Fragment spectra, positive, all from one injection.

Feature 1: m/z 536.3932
146.119; 999 C7H16NO2+ | 86.095; 518 | 270.200; 214 | 337.257; 186 C17H37O6+ | 129.068; 165 | 189.137; 165 | 319.250; 136 C17H35O5+ | 214.172; 123 | 135.117; 120 C10H15+ | 213.170; 107 | 163.113; 102 C11H15O+ | 227.182; 102 C17H23+ | 320.239; 97 | 132.105; 94 | 156.078; 92 | 241.163; 92 C17H21O+ | 329.240; 92 | 283.208; 89 C20H27O+ | 380.233; 89 | 444.730; 89 | 121.069; 86 | 139.112; 86 C9H15O+ | 133.102; 81 C10H13+ | 239.182; 81 C18H23+ | 253.069; 81 | 332.144; 81 | 95.086; 76 C7H11+ | 151.074; 73
Tentative composition C31H54NO6+. Retention 342 s.
Ranked candidates for C31H53NO6 [M+H]+: CCCCCC(NC(=O)CCC(C)C1CCC2C3C(O)CC4CC(O)CCC4(C)C3CC(O)C12C)C(=O)O, p=0.07; CCC(C)C(NC(=O)CCC(C)C1CCC2C3CC(O)C4CC(O)CCC4(C)C3CC(O)C12C)C(=O)OC, p=0.04; COC(=O)C(CC(C)C)NC(=O)CCC(C)C1CCC2C3C(O)CC4CC(O)CCC4(C)C3CC(O)C12C (in silico), p=0.04; not listed, p=0.85

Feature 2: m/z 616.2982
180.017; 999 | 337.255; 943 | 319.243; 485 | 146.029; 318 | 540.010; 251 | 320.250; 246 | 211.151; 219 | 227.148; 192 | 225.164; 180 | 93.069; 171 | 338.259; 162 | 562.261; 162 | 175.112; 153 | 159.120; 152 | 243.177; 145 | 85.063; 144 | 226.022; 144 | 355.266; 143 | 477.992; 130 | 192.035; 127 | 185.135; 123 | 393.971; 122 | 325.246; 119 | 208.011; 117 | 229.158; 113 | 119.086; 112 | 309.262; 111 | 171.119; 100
Ranked ion formulas (unconfirmed): C26H50NO13S+ (87% of fragment height). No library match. Retention 347 s.

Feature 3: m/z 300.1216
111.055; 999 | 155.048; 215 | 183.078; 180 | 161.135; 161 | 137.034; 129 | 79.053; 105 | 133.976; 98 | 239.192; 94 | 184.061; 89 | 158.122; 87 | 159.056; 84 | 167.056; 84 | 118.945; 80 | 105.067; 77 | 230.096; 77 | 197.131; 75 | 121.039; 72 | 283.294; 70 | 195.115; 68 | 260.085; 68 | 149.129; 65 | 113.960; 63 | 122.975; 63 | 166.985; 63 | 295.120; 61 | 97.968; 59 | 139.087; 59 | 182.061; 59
No confident formula. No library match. Retention 349 s.

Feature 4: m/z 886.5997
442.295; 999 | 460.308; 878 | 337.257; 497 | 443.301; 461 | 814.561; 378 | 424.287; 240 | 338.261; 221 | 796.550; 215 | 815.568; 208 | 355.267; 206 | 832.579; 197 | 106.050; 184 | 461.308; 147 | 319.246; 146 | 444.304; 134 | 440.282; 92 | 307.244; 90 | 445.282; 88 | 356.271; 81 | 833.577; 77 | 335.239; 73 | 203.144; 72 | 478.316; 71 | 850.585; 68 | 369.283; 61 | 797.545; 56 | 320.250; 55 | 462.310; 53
Neutral losses: 3 H2O to 832.579. Low-mass fragments fit 106.050 C3H8NO3+. No confident formula. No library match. Retention 349 s.

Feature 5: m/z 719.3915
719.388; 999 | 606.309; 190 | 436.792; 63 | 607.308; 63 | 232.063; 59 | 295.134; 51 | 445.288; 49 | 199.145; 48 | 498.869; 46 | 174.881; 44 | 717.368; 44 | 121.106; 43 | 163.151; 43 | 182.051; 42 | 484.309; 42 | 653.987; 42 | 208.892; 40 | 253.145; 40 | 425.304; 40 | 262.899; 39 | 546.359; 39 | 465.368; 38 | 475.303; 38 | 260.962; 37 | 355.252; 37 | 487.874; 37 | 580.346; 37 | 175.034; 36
Low-mass fragments fit 163.151 C12H19+. No confident formula. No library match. Retention 356 s.

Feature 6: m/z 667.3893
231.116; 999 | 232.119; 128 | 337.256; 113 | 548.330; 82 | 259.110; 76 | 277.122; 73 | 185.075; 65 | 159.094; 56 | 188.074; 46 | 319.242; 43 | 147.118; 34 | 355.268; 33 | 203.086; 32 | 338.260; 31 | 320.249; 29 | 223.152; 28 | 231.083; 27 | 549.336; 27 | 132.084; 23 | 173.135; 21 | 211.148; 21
No confident formula. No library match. Retention 358 s.

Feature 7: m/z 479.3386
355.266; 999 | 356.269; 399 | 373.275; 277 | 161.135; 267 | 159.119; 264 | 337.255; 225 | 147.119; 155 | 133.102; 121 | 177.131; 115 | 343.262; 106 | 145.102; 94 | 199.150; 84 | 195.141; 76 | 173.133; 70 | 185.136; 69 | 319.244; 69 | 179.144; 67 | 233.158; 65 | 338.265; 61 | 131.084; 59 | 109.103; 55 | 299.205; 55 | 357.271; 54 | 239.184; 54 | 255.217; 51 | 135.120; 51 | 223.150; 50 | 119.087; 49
The ion is C28H47O6+. Retention 378 s.

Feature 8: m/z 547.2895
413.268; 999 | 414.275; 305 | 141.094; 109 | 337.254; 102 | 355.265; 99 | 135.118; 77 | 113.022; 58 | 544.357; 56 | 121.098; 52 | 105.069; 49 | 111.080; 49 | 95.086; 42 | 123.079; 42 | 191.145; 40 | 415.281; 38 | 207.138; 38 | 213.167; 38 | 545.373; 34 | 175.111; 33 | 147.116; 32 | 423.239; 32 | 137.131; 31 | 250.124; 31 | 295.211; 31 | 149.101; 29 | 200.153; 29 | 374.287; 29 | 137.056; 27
Low-mass fragments fit 135.118 C10H15+. Ranked ion formulas (unconfirmed): C28H44NaO9+ (93% of fragment height). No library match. Retention 382 s.

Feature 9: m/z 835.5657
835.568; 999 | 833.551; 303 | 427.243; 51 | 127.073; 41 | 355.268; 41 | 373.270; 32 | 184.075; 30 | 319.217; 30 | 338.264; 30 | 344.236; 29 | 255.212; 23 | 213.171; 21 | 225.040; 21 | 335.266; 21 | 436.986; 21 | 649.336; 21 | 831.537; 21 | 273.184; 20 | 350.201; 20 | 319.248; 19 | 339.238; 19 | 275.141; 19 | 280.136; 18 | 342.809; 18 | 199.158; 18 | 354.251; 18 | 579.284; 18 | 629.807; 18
Tentative composition C49H80NaO9+. Another ion of the same compound would help confirm this. Retention 417 s.

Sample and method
Acquired on: maXis
Run details: material: synthetic conjugated bile acid mixture (bile acids CA, CDCA, DCA, HDCA, UDCA, muricholic acids with amino acids); method: maXis Q-ToF LC-MS/MS; run type: standard
Data set: Synthetic Conjugated Bile Acid Mixtures qtof
MassIVE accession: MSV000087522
